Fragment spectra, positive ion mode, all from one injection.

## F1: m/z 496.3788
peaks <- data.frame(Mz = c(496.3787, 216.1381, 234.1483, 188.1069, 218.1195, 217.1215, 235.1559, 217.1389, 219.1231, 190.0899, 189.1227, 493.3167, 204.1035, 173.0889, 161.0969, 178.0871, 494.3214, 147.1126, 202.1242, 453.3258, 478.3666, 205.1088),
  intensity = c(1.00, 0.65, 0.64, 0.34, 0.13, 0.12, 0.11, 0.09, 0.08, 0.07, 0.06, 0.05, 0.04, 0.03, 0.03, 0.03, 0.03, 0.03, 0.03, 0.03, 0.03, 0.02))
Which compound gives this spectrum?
Tentative composition C32H50NO3+. This scan alone may not settle the call. Confidence 0.70. RT 12.7 min.
Assigned peaks: 161.0969 C11H13O+; 188.1069 C12H14NO+; 216.1381 C14H18NO+; 217.1215 C14H17O2+; 234.1483 C14H20NO2+; 235.1559 C14H21NO2+•; 496.3787 C32H50NO3+ (precursor)

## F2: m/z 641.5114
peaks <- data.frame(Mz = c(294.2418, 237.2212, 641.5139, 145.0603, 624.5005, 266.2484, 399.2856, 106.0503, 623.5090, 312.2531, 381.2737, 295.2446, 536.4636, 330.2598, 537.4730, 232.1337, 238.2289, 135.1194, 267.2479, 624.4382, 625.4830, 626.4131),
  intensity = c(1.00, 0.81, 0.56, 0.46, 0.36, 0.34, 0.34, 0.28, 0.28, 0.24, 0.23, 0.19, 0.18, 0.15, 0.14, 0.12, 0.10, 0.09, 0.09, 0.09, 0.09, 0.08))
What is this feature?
Small ions: 145.0603 C5H9N2O3+. RT 12.9 min.

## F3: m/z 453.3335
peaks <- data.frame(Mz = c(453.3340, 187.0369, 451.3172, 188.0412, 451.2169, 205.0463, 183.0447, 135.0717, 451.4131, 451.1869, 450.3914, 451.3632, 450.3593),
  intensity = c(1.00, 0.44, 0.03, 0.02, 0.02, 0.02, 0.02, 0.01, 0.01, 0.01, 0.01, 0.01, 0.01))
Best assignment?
Tentative composition C28H46NaO3+. Another ion of the same compound would help confirm this. Confidence 0.83. RT 12.9 min.
Assigned peaks: 187.0369 C9H8NaO3+; 453.3340 C28H46NaO3+ (precursor)

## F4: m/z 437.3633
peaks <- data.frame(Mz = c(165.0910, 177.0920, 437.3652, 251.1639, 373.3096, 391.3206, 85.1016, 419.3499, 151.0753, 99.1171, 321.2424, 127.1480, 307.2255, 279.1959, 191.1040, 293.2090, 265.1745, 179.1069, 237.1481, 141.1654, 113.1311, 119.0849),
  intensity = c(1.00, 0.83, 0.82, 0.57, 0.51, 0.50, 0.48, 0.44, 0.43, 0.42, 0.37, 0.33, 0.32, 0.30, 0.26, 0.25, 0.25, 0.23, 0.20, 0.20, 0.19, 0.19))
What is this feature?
Mass differences fit C2H6O to 391.3206. Small ions: 165.0910 C10H13O2+, 151.0753 C9H11O2+, 127.1480 C9H19+, 99.1171 C7H15+, 85.1016 C6H13+. RT 12.7 min.

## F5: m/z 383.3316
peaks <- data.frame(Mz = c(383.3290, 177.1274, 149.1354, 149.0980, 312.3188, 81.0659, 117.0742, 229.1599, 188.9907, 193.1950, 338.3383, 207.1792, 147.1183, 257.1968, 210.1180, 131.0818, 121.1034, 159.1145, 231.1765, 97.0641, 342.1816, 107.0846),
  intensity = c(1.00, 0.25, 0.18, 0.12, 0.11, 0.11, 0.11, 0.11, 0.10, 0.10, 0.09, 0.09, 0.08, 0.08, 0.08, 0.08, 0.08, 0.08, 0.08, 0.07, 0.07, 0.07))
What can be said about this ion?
Small ions: 131.0818 C5H11N2O2+. RT 12.8 min.

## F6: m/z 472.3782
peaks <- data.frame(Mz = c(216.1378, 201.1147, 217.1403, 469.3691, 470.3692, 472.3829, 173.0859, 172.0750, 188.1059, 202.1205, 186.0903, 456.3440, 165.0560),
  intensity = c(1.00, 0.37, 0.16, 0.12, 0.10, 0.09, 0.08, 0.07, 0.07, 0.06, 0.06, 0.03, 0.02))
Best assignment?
Likely formula C30H49NO3 ([M+H]+, ion C30H50NO3+). Confidence 0.70. RT 12.8 min.
Assigned peaks: 172.0750 C11H10NO+; 186.0903 C12H12NO+; 188.1059 C12H14NO+; 201.1147 C13H15NO+•; 216.1378 C14H18NO+; 472.3829 C30H50NO3+ (precursor)

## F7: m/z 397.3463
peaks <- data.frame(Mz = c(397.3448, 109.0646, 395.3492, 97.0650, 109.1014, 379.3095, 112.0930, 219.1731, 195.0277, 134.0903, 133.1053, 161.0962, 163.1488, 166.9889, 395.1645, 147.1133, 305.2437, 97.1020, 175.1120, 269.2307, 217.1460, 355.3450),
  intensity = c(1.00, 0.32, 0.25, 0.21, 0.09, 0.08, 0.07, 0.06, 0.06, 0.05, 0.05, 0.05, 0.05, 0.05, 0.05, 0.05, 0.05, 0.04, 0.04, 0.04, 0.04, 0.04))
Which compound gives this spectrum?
Tentative composition C28H45O+. RT 12.7 min.

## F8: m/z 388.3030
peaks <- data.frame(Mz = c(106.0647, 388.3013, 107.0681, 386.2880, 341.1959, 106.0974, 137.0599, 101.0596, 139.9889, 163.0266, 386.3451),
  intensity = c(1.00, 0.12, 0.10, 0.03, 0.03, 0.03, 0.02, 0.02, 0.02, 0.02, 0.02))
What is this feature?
Small ions: 106.0647 C7H8N+. RT 12.8 min.

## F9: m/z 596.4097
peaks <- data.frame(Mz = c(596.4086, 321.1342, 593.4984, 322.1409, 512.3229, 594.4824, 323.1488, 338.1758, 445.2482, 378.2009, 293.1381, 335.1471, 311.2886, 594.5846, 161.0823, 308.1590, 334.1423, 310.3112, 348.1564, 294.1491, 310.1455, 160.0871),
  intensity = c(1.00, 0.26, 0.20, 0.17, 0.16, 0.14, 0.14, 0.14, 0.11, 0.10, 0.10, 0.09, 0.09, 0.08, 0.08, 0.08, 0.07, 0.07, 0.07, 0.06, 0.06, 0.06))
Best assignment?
Small ions: 161.0823 C8H9N4+, 160.0871 C9H10N3+. RT 12.7 min.

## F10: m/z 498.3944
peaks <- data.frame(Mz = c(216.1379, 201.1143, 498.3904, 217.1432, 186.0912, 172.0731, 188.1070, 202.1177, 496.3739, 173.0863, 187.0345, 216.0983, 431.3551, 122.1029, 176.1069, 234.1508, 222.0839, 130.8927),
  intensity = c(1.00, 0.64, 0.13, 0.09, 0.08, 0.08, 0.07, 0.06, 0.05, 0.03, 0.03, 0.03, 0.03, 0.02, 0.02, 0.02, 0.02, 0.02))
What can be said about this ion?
Candidate ion formulas, none certain: C32H52NO3+ (score 0.77, explains 56%). Assuming C32H52NO3+: fragments: 216.1379 C14H18NO+, 188.1070 C12H14NO+, 186.0912 C12H12NO+. RT 12.9 min.

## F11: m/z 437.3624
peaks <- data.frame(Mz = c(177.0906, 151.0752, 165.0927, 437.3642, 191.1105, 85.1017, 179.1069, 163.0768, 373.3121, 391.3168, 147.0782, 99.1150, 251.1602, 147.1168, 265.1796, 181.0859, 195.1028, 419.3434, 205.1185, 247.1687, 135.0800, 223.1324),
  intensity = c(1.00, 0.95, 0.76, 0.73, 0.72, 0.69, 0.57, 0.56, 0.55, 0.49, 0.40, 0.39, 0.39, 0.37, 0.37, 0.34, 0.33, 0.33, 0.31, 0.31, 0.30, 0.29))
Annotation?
Composition C27H49O4+; not identified further. This scan alone may not settle the call. RT 12.7 min.

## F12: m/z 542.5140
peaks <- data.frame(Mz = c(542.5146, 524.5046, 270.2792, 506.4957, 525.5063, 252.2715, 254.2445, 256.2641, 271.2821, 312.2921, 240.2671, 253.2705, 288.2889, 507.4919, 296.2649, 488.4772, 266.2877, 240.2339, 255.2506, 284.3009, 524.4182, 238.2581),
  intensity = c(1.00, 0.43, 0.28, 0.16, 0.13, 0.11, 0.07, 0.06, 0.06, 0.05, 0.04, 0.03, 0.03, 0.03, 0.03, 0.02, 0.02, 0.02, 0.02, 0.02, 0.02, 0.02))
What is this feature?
Likely formula C33H67NO4 ([M+H]+, ion C33H68NO4+). This scan alone may not settle the call. Confidence 0.85. RT 12.7 min.
Assigned peaks: 256.2641 C16H34NO+; 270.2792 C17H36NO+; 288.2889 C17H38NO2+; 524.5046 C33H66NO3+ loss of H2O; 542.5146 C33H68NO4+ (precursor)

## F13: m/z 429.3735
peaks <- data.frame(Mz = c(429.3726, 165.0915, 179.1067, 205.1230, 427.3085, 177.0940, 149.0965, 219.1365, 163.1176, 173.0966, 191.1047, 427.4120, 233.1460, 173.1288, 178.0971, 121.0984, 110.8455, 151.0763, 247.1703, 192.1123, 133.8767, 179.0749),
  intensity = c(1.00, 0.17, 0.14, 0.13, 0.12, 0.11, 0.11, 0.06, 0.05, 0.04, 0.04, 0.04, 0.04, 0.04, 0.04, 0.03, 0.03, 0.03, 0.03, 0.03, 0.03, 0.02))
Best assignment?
Composition C29H49O2+; not identified further. This scan alone may not settle the call. RT 12.7 min.

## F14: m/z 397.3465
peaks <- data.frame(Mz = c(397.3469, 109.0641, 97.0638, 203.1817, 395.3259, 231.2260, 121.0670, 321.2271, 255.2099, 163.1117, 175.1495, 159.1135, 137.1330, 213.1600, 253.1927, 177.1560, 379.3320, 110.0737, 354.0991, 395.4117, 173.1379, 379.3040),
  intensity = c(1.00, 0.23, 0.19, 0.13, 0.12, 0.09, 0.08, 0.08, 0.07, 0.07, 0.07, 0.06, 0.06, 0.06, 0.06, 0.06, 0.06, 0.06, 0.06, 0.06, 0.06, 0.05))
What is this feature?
Composition C28H45O+; not identified further. RT 12.6 min.

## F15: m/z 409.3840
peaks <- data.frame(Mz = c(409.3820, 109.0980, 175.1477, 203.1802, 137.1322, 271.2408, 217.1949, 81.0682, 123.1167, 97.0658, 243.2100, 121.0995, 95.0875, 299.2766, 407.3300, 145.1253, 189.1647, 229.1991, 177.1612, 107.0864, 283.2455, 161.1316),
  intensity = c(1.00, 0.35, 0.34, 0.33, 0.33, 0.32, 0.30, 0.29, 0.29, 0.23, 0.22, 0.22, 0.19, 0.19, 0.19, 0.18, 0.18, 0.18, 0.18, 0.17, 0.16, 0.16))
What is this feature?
Tentative composition C30H49+. This scan alone may not settle the call. Much of the strong signal is not assigned to this ion. RT 12.7 min.

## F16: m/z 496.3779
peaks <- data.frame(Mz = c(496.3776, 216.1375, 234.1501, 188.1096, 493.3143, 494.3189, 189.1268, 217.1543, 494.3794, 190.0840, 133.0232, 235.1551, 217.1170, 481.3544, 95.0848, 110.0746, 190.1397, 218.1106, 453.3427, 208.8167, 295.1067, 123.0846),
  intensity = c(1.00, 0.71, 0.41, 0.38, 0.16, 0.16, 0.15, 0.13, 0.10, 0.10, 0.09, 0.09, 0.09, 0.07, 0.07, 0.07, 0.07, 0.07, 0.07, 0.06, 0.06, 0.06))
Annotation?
Tentative composition C32H50NO3+. RT 12.7 min.

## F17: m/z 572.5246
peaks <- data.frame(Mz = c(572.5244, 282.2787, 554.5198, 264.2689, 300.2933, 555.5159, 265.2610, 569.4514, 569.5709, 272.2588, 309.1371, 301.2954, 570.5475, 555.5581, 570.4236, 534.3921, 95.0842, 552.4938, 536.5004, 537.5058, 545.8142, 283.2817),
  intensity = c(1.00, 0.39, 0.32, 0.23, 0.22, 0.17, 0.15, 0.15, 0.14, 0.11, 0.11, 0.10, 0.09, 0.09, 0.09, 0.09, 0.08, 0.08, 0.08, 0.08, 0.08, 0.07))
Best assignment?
Likely formula C34H69NO5 ([M+H]+, ion C34H70NO5+). RT 12.9 min.

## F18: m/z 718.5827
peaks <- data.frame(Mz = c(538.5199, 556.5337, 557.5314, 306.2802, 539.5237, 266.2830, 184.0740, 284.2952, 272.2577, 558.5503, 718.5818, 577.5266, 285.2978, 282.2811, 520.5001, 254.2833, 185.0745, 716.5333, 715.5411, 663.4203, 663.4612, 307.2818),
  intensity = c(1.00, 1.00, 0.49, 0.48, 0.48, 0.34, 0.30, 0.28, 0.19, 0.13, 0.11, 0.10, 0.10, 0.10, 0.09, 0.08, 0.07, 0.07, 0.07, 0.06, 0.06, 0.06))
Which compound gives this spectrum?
Tentatively the lipid HexCer 34:0;O3 (C40H79NO9, [M+H]+). RT 12.6 min.

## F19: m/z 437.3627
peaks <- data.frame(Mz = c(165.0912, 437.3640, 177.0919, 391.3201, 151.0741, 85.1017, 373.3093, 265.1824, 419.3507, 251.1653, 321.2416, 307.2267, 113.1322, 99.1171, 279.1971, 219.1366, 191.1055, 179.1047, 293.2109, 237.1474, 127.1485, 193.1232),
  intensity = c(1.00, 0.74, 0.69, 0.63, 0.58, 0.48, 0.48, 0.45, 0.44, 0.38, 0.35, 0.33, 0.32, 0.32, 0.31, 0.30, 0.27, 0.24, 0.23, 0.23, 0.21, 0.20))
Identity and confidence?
Tentative composition C27H49O4+. Confidence 0.63. RT 12.7 min.
Assigned peaks: 85.1017 C6H13+; 99.1171 C7H15+; 113.1322 C8H17+; 127.1485 C9H19+; 165.0912 C10H13O2+; 237.1474 C14H21O3+; 293.2109 C18H29O3+; 307.2267 C19H31O3+; 321.2416 C20H33O3+; 373.3093 C25H41O2+ loss of C2H8O2; 391.3201 C25H43O3+ loss of C2H6O; 419.3507 C27H47O3+ loss of H2O; 437.3640 C27H49O4+ (precursor)

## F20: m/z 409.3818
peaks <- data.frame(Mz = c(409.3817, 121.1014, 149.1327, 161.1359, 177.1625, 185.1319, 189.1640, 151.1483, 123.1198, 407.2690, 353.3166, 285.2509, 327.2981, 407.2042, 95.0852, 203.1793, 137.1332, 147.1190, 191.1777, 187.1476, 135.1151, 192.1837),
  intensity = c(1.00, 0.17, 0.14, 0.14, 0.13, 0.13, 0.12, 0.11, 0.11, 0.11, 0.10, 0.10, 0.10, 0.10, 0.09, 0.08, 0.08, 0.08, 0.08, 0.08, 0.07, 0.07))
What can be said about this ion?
Tentative composition C30H49+. This scan alone may not settle the call. RT 12.9 min.

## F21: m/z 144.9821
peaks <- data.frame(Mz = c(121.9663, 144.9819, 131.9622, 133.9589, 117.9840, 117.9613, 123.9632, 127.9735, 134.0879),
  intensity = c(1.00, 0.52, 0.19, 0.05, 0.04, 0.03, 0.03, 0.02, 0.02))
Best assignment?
Likely inorganic or metal-containing ion. Confidence 0.80. RT 12.8 min.

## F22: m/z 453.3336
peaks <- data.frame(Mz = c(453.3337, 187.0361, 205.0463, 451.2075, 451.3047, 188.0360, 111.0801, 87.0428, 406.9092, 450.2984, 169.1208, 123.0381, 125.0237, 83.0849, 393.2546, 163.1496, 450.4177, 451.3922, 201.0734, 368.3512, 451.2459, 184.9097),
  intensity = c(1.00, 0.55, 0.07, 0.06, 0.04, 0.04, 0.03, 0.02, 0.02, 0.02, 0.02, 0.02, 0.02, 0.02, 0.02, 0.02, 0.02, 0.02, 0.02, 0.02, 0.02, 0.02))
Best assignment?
Tentative composition C28H46NaO3+. Another ion of the same compound would help confirm this. Confidence 0.85. RT 12.9 min.
Assigned peaks: 111.0801 C7H11O+; 187.0361 C9H8NaO3+; 453.3337 C28H46NaO3+ (precursor)

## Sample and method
Source: Mus musculus
MS platform: maXis
Project: CalTech murine model autism study
